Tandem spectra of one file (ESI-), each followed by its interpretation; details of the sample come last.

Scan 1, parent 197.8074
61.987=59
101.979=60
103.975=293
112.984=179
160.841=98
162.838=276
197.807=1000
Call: Likely inorganic or metal-containing ion. Confidence 0.80. Elutes at 36.8 min. Collision energy 21.5.

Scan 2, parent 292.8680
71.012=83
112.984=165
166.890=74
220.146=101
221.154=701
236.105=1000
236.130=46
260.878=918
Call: Likely inorganic or metal-containing ion. A better scan would help confirm this. Confidence 0.78. The spectrum may be mixed. Elutes at 36.8 min. Collision energy 21.5.

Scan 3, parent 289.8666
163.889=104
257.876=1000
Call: Likely inorganic or metal-containing ion. A better scan would help confirm this. Confidence 0.78. Elutes at 36.8 min. Collision energy 21.5.

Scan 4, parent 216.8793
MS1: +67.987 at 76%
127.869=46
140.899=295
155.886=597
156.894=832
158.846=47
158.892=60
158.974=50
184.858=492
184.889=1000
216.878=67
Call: Likely inorganic or metal-containing ion. Confidence 0.80. Elutes at 36.9 min. Collision energy 21.5.

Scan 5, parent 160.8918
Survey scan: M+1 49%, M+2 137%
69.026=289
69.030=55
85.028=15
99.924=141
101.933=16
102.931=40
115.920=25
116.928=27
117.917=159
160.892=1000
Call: Likely inorganic or metal-containing ion. A better scan would help confirm this. Confidence 0.78. Elutes at 36.8 min. Collision energy 21.5.

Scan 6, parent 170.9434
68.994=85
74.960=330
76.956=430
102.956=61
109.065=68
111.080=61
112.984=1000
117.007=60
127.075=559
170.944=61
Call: Likely inorganic or metal-containing ion. Confidence 0.80. The spectrum may be mixed. Elutes at 36.8 min. Collision energy 21.5.

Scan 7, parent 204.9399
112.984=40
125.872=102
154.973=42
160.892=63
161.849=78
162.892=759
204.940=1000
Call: Likely inorganic or metal-containing ion. Confidence 0.80. Elutes at 36.9 min. Collision energy 21.5.

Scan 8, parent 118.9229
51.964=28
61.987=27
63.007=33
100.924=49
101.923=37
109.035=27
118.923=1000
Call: Likely inorganic or metal-containing ion. Confidence 0.65. The spectrum may be mixed. Elutes at 36.8 min. Collision energy 21.5.

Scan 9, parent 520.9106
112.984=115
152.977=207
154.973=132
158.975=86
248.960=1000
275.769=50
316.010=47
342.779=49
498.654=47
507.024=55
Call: Likely inorganic or metal-containing ion. Confidence 0.80. Elutes at 36.9 min. Collision energy 21.5.

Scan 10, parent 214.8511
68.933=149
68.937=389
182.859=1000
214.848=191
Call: Likely inorganic or metal-containing ion. A better scan would help confirm this. Confidence 0.78. The spectrum may be mixed. Elutes at 36.9 min. Collision energy 21.5.

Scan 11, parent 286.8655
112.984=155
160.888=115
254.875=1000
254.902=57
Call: Likely inorganic or metal-containing ion. A better scan would help confirm this. Confidence 0.78. Elutes at 36.8 min. Collision energy 21.5.

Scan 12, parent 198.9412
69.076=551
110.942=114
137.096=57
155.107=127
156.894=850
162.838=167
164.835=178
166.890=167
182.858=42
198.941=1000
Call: Likely inorganic or metal-containing ion. Confidence 0.80. The spectrum may be mixed. Elutes at 36.8 min. Collision energy 21.5.

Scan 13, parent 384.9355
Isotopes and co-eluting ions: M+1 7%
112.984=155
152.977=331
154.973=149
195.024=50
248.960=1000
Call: Likely inorganic or metal-containing ion. Confidence 0.80. Elutes at 36.8 min. Collision energy 21.5.

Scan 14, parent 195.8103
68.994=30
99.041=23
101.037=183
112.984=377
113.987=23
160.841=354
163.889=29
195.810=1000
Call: Likely inorganic or metal-containing ion. Confidence 0.80. Elutes at 36.8 min. Collision energy 21.5.

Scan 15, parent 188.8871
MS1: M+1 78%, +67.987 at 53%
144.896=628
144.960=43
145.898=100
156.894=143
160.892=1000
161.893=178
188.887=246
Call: Likely inorganic or metal-containing ion. Confidence 0.80. Elutes at 36.8 min. Collision energy 21.5.

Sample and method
Organism or sample type: Solanum lycopersicum
Instrument: Thermo Q Exactive Plus Orbitrap
Material: roots
Method: C30 reversed phase, negative mode
Strain: Moneymaker
Extract: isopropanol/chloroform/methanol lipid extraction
Treatment: control (no waterlogging)
Study: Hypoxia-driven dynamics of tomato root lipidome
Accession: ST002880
